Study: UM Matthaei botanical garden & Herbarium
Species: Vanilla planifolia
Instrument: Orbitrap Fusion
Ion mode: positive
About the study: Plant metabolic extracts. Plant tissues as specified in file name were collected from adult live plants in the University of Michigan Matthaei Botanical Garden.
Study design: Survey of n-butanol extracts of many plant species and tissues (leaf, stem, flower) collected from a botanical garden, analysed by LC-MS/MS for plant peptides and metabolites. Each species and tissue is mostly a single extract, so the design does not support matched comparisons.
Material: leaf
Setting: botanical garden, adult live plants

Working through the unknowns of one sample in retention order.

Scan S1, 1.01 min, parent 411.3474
>50%: [411.3469 [precursor]]
10-50%: [95.0863 [C7H11+]; 109.1015 [C8H13+]; 57.0707 [C4H9+]; 85.1018 [C6H13+]; 83.0860 [C6H11+]; 97.1016 [C7H13+]; 71.0862 [C5H11+]; 81.0704 [C6H9+]]
<10%: [69.0705 [C5H9+]; 67.0549 [C5H7+]; 111.1170 [C8H15+]; 125.1330 [C9H17+]; 123.1170 [C9H15+]; 296.7058; 63.0674]
Annotation: Tentative composition C25H47O4+.

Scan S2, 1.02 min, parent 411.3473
>50%: [411.3471 [precursor]]
10-50%: [57.0707 [C4H9+]; 95.0859 [C7H11+]; 71.0862 [C5H11+]; 109.1015 [C8H13+]; 85.1017 [C6H13+]; 97.1017 [C7H13+]; 81.0705 [C6H9+]; 83.0860 [C6H11+]; 111.1171 [C8H15+]; 123.1170 [C9H15+]]
<10%: [67.0550 [C5H7+]; 295.2982; 125.1322 [C9H17+]; 69.0705 [C5H9+]; 289.9105; 99.0632; 59.0537]
Annotation: Tentative composition C25H47O4+.

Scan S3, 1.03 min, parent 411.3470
>50%: [411.3468 [precursor]]
10-50%: [95.0860 [C7H11+]; 71.0862 [C5H11+]; 57.0706 [C4H9+]; 81.0704 [C6H9+]; 85.1020 [C6H13+]; 83.0862 [C6H11+]; 109.1016 [C8H13+]; 111.1171 [C8H15+]; 97.1017 [C7H13+]; 69.0706 [C5H9+]; 123.1172 [C9H15+]]
<10%: [67.0551 [C5H7+]; 82.8825; 151.1484 [C11H19+]; 317.1935; 154.9720; 68.0619; 57.0683]
Annotation: Ion C25H47O4+, likely [M+H-H2O]+ of C25H48O5; structure open. (p = 0.79)

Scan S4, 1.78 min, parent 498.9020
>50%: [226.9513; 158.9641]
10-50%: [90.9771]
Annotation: Probably not a sample metabolite as such: salt cluster ion, C7H3O10F6Na6+. (p = 0.96)

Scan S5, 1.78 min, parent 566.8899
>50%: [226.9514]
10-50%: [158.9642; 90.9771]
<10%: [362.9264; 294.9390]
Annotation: Reads as inorganic or metal-containing ion. (p = 0.80)

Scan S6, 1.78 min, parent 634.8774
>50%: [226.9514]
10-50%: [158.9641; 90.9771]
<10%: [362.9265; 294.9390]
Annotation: Reads as inorganic or metal-containing ion. (p = 0.80)

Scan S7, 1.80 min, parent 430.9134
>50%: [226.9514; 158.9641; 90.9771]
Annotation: Reads as inorganic or metal-containing ion. (p = 0.80)

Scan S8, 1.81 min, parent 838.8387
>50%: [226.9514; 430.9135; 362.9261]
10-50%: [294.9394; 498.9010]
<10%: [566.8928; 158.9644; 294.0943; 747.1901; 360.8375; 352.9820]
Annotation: Probably not a sample metabolite as such: salt cluster ion, C12H8O20F6Na11+. (p = 0.89)

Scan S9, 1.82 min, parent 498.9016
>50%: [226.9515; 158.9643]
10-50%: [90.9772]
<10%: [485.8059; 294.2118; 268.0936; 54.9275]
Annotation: Probably not a sample metabolite as such: salt cluster ion, C7H3O10F6Na6+. (p = 0.96)

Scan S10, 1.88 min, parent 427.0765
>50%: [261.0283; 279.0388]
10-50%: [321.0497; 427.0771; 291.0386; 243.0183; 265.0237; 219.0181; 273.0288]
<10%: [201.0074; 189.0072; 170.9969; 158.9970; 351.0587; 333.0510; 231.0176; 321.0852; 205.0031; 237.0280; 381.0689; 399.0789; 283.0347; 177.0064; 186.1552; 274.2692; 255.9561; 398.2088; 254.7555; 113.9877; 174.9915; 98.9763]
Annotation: Precursor loses C6H10O5 to 265.0237. Candidate ion formulas, none certain: C12H19N4O11S+ 0.10. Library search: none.

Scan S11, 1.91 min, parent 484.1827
>50%: [322.1284 [C16H20NO6+]]
10-50%: [484.1825 [precursor]; 160.0757 [C10H10NO+]]
<10%: [85.0293 [C4H5O2+]; 399.1276 [C18H23O10+ (loss of C4H7NO)]; 127.0398 [C6H7O3+]; 145.0497; 294.7200; 450.0493; 457.8159; 399.3649]
Annotation: Ion C22H30NO11+, likely [M+H]+ of C22H29NO11; structure open. (p = 0.84)

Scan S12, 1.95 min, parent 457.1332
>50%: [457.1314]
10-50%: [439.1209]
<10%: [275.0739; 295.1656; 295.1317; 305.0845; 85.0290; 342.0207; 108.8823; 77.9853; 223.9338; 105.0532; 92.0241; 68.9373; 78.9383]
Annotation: Candidate ion formulas, none certain: C19H22N4NaO8+ 0.08. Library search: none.

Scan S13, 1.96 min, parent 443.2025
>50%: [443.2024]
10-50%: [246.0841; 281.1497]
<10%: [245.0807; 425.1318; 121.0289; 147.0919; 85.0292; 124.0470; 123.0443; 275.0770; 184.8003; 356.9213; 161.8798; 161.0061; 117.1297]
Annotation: Precursor loses C6H10O5 to 281.1497. By mass alone: 147.0919 C9H11N2+, 85.0292 C4H5O2+. Candidate ion formulas, none certain: C19H28N6NaO5+ 0.42. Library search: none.

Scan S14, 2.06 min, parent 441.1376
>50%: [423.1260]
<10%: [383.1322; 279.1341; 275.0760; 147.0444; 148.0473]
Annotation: Precursor loses H2O to 423.1260. Formula: undetermined. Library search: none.

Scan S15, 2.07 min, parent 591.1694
>50%: [591.1691 [precursor]]
10-50%: [429.1161 [C20H22NaO9+]]
<10%: [167.1015; 496.3571; 412.9603]
Annotation: Tentative composition C26H32NaO14+. (p = 0.52).
Chance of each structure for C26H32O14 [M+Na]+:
- Mulberroside A, OCC1OC(Oc2cc(O)cc(C=Cc3ccc(OC4OC(CO)C(O)C(O)C4O)cc3O)c2)C(O)C(O)C1O (0.46)
- something else (0.54)
